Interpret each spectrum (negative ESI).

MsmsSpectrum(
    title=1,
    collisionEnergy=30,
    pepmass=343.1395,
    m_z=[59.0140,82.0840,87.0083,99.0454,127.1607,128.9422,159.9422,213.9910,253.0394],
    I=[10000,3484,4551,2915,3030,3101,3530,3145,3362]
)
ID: Ion formula probably C16H23O8-. This scan alone may not settle the call. The spectrum may be mixed. RT = 3.9 min

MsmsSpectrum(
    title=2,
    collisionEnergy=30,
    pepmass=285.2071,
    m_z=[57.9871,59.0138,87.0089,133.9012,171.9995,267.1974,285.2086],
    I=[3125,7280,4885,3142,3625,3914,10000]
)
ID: The ion is C16H29O4-. The spectrum may be mixed. RT = 3.9 min

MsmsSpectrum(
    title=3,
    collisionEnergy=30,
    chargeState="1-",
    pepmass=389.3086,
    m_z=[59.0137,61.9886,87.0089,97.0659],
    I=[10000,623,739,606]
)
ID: Ion formula probably C21H42NO5-. The selected precursor is its M+1 isotope peak. The spectrum may be mixed. RT = 3.9 min

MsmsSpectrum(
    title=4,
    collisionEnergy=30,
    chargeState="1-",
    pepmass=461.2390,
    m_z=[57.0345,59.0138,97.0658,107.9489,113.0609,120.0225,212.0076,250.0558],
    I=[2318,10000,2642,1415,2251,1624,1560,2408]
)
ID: Ion formula probably C22H37O10-. The spectrum may be mixed. RT = 3.9 min.
Peaks: 57.0345 C3H5O-; 59.0138 C2H3O2-; 97.0658 C6H9O-; 113.0609 C6H9O2-; 120.0225 C7H4O2-•

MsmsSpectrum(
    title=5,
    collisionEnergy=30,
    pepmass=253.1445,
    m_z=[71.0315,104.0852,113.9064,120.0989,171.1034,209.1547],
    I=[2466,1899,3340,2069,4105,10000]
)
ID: Ion formula probably C14H21O4-. The spectrum may be mixed. RT = 3.9 min.
Peaks: 171.1034 C9H15O3- (C5H6O lost); 209.1547 C13H21O2- (CO2 lost)

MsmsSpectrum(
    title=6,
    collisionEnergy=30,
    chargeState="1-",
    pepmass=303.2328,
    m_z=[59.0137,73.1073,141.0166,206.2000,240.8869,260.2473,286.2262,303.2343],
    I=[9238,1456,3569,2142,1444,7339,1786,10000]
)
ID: The ion is C20H31O2-. This scan alone may not settle the call. RT = 3.9 min

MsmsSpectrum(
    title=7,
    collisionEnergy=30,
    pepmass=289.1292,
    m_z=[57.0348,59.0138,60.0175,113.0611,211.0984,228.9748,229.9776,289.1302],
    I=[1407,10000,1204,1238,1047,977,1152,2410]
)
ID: Ion formula probably C13H21O7-. RT = 3.9 min.
Peaks: 57.0348 C3H5O-; 59.0138 C2H3O2-; 113.0611 C6H9O2-; 211.0984 C11H15O4- (C2H6O3 lost); 289.1302 precursor

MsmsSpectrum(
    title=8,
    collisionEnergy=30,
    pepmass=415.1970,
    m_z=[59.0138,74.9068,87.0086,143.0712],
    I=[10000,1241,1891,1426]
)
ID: Ion formula probably C20H31O9-. The spectrum may be mixed. RT = 3.9 min.
Peaks: 59.0138 C2H3O2-; 87.0086 C3H3O3-; 143.0712 C7H11O3-

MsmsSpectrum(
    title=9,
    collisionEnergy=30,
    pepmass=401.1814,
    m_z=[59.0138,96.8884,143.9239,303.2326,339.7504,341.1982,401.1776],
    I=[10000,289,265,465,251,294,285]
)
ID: The ion is C19H29O9-. This scan alone may not settle the call. The spectrum may be mixed. RT = 3.9 min.
Peaks: 59.0138 C2H3O2-; 401.1776 precursor

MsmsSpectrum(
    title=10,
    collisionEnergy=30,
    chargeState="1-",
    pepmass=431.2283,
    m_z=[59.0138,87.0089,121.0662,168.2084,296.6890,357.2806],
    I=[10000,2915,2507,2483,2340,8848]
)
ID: Ion formula probably C21H35O9-. This scan alone may not settle the call. RT = 3.9 min.
Peaks: 59.0138 C2H3O2-; 87.0089 C3H3O3-; 121.0662 C8H9O-

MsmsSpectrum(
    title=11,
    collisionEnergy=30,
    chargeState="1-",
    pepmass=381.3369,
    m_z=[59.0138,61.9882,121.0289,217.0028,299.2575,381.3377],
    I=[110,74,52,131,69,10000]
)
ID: The ion is C24H45O3-. This scan alone may not settle the call. RT = 3.9 min

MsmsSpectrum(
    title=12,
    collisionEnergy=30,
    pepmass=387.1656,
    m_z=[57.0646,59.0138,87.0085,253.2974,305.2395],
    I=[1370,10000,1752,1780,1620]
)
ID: Ion formula probably C18H27O9-. The spectrum may be mixed. RT = 3.9 min.
Peaks: 59.0138 C2H3O2-; 87.0085 C3H3O3-

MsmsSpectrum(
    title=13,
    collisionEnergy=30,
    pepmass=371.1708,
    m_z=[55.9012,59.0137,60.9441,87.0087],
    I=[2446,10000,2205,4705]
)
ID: Ion formula probably C18H27O8-. The spectrum may be mixed. RT = 3.9 min.
Peaks: 59.0137 C2H3O2-; 87.0087 C3H3O3-

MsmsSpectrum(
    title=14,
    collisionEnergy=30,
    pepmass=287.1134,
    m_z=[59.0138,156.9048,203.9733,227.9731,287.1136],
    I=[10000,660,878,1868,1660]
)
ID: Ion formula probably C13H19O7-. RT = 3.9 min.
Peaks: 59.0138 C2H3O2-; 287.1136 precursor

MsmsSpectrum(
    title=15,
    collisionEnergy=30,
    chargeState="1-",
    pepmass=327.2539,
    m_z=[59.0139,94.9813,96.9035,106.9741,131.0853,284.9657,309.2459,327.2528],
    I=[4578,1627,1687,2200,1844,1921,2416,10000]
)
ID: Ion formula probably C19H35O4-. The spectrum may be mixed. RT = 3.9 min

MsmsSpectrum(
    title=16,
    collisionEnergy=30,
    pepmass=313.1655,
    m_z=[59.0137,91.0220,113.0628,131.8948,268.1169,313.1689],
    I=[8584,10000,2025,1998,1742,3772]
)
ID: Ion formula probably C16H25O6-. This scan alone may not settle the call. The spectrum may be mixed. RT = 3.9 min

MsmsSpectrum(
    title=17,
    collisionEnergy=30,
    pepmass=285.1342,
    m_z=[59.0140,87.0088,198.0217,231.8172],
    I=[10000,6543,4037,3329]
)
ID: Ion formula probably C14H21O6-. The spectrum may be mixed. RT = 3.9 min.
Peaks: 59.0140 C2H3O2-; 87.0088 C3H3O3-

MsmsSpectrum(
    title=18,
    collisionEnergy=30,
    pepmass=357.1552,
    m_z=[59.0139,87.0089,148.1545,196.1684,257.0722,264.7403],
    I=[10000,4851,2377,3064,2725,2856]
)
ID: The ion is C17H25O8-. This scan alone may not settle the call. The spectrum may be mixed. RT = 3.9 min.
Peaks: 59.0139 C2H3O2-; 87.0089 C3H3O3-

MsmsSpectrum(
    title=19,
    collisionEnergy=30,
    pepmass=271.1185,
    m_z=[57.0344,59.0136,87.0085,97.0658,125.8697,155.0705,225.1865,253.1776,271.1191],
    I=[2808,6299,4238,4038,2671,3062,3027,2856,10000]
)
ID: Ion formula probably C13H19O6-. RT = 3.9 min.
Peaks: 57.0344 C3H5O-; 59.0136 C2H3O2-; 87.0085 C3H3O3-; 97.0658 C6H9O-; 155.0705 C8H11O3-; 271.1191 precursor

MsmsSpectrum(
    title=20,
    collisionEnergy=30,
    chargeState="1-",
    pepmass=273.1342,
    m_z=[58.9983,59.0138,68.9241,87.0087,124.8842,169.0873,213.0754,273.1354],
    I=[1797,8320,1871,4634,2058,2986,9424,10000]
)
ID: The ion is C13H21O6-. This scan alone may not settle the call. The spectrum may be mixed. RT = 3.9 min.
Peaks: 59.0138 C2H3O2-; 87.0087 C3H3O3-; 169.0873 C9H13O3-; 273.1354 precursor

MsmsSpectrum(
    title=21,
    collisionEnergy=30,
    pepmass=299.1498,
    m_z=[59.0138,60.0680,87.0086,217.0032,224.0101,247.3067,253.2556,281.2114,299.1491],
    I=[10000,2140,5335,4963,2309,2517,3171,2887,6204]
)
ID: The ion is C15H23O6-. Another ion of the same compound would help confirm this. The spectrum may be mixed. RT = 3.9 min

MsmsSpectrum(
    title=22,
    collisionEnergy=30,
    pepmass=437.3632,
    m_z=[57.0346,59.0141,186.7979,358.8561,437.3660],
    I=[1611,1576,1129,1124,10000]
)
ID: Ion formula probably C27H49O4-. This scan alone may not settle the call. RT = 3.9 min.
Peaks: 57.0346 C3H5O-; 59.0141 C2H3O2-; 437.3660 precursor

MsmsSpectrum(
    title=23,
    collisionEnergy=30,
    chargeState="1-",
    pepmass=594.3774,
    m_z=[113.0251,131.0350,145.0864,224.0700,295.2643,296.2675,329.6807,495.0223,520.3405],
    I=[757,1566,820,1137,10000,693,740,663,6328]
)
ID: A weak lead: LPC 19:1, C27H54NO7P, [M+CH3COO]-. RT = 3.9 min.
Peaks: 113.0251 C5H5O3-; 131.0350 C5H7O4-; 145.0864 C7H13O3-; 224.0700 C7H15NO5P-; 295.2643 C19H35O2-; 520.3405 C26H51NO7P- (C3H6O2 lost)

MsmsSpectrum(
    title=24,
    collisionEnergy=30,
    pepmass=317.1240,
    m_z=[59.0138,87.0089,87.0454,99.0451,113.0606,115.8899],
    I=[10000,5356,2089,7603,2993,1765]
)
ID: Ion formula probably C14H21O8-. The spectrum may be mixed. RT = 3.9 min.
Peaks: 59.0138 C2H3O2-; 87.0089 C3H3O3-; 87.0454 C4H7O2-; 99.0451 C5H7O2-; 113.0606 C6H9O2-

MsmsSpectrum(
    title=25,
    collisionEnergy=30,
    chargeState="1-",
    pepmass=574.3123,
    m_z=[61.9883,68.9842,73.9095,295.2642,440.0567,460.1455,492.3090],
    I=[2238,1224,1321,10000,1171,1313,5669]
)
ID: Formula candidates: C30H44N3O8- 0.37. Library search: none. RT = 3.9 min

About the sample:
Sample origin: Caenorhabditis elegans
Acquired on: Thermo Orbitrap ID-X Tribrid
Study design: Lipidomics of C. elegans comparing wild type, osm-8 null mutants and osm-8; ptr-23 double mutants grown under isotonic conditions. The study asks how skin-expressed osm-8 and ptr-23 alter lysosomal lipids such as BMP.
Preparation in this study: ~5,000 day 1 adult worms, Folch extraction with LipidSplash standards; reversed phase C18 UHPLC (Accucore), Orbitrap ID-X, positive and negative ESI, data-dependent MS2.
Material: whole worms (day 1 adults)
Time: day 1 adult
Method: negative mode lipidomics, C18
Medium: NGM plates with OP50, 51 mM NaCl
Genotype: wild type
Title: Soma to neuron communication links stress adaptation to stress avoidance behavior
